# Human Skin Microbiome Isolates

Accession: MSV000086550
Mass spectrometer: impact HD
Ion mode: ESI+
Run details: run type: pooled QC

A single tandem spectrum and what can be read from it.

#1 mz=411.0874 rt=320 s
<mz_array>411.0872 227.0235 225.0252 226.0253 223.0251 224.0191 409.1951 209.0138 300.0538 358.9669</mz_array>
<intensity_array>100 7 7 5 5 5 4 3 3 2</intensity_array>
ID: Likely inorganic or metal-containing ion. This scan alone may not settle the call.
